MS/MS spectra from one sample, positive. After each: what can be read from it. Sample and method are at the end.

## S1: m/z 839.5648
strong (>30%): 839.5670 [C48H80NaO10+ (precursor)] 431.2802 [C26H39O5+]
medium (5-30%): 361.2747 [C23H37O3+]
weak (<5%): 780.5792 664.3535 628.3271 544.3041 544.2763 502.3049 484.2778
Tentatively cholic acid, CC(CCC(=O)O)C1CCC2C3C(O)CC4CC(O)CCC4(C)C3CC(O)C12C (C24H40O5, [2M+Na]+). Likely class: Steroids and steroid derivatives. Another ion of the same compound would help confirm this. Estimated probability 0.52. Elutes at 3.6 min.

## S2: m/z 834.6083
strong (>30%): 817.5912 426.3239 [C24H44NO5+] 373.2730 [C24H37O3+]
medium (5-30%): 799.5871 355.2634 [C24H35O2+]
weak (<5%): 799.5596 781.5831 608.3202 391.2799 389.3029
Composition C48H84NO10+; not identified further. Likely class: Steroids and steroid derivatives. Another ion of the same compound would help confirm this. Estimated probability 0.93. Elutes at 3.6 min.

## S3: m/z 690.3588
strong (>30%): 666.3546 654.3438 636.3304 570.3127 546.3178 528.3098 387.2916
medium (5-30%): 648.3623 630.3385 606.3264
Neutral losses: 2 H2O to 654.3438, 3 H2O to 636.3304, C2H4O2 to 630.3385, C6H10O5 to 528.3098. Tentative formulas, best first: C33H57NO12P+ (100% of fragment height); C40H52NO9+ (100% of fragment height). If right, neutral C33H56NO12P, [M+H]+. If C33H57NO12P+: fragment formulas: 570.3127 C29H49NO8P+, 546.3178 C27H49NO8P+, 387.2916 C25H39O3+. Elutes at 3.6 min.

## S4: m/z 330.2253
strong (>30%): 85.0264 [C4H5O2+]
medium (5-30%): 330.2276 [C17H32NO5+ (precursor)] 281.1650 265.0227 141.1301 123.1168 [C9H15+] 91.0532 [C7H7+] 86.0314 73.0738 60.0802 [C3H10N+]
C17H32NO5+; most likely C17H31NO5 as [M+H]+. No structure assigned. Likely class: Fatty Acyls. Estimated probability 0.72. Elutes at 3.6 min.

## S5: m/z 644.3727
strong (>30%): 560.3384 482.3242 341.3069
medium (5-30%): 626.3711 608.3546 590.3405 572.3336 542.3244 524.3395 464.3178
Neutral losses: 2 H2O to 608.3546, 3 H2O to 590.3405, C6H10O5 to 482.3242. Tentative formulas, best first: C29H59NO12P+ (100% of fragment height). Elutes at 3.6 min.

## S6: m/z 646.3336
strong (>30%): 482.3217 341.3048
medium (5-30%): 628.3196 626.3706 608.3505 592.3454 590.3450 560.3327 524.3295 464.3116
Neutral losses: H2O to 628.3196, C3H2O3 to 560.3327. Elutes at 3.6 min.

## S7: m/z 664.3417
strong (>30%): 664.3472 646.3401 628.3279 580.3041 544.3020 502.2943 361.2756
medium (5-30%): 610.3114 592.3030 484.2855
Neutral losses: 3 H2O to 610.3114, C6H10O5 to 502.2943. Tentative formulas, best first: C38H50NO9+ (100% of fragment height). Elutes at 3.6 min.

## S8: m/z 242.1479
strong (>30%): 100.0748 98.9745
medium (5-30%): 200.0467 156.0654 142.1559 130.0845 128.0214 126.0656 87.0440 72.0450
Low-mass fragments fit 87.0440 C4H7O2+, 72.0450 C3H6NO+. Elutes at 3.7 min.

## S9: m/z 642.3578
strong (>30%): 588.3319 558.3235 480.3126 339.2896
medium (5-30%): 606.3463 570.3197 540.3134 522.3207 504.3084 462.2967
Neutral losses: 3 H2O to 588.3319, C6H12O6 to 462.2967. Tentative formulas, best first: C29H57NO12P+ (98% of fragment height); C36H52NO9+ (95% of fragment height); C36H53NO7P+ (98% of fragment height). Elutes at 3.7 min.

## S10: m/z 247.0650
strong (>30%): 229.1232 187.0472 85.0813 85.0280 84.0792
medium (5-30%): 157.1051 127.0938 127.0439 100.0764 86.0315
Low-mass fragments fit 84.0792 C5H10N+. Possible markers: 84.0792 (lysine or pipecolate immonium). Elutes at 3.7 min.

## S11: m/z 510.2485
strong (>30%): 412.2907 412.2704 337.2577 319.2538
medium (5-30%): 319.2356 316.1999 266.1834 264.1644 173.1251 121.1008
Ion formula probably C26H40NO7S+. This scan alone may not settle the call. Elutes at 3.7 min.

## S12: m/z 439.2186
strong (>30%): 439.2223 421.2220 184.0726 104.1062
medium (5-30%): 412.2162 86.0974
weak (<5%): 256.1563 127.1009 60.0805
Low-mass fragments fit 104.1062 C5H14NO+, 86.0974 C5H12N+. Possible markers: 104.1062 (choline). Elutes at 3.7 min.

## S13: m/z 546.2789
strong (>30%): 361.2765 [C23H37O3+ (loss of CH9NNaO6P)] 106.0503 [C3H8NO3+]
medium (5-30%): 439.2270 203.1784 184.0739 133.0994 88.0358
weak (<5%): 287.2362 104.1048 [C5H14NO+]
Ion formula probably C24H46NNaO9P+. Another ion of the same compound would help confirm this. Estimated probability 0.80. Elutes at 3.7 min.

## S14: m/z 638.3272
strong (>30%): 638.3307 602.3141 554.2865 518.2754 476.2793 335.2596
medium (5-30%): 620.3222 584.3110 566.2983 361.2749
Neutral losses: H2O to 620.3222, C6H10O5 to 476.2793. Tentative formulas, best first: C29H53NO12P+ (91% of fragment height). Elutes at 3.7 min.

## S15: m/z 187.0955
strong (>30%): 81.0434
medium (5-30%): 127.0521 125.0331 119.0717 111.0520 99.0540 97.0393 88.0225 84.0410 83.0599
Tentative formulas, best first: C10H11N4+ (55% of fragment height). Elutes at 3.7 min.

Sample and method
Preparation in this study: UPLC-QTOF-MS of vinegar, positive mode.
Study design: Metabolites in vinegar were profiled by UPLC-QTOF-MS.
Sample metadata: method: positive mode UPLC-QTOF; run type: pooled QC
Data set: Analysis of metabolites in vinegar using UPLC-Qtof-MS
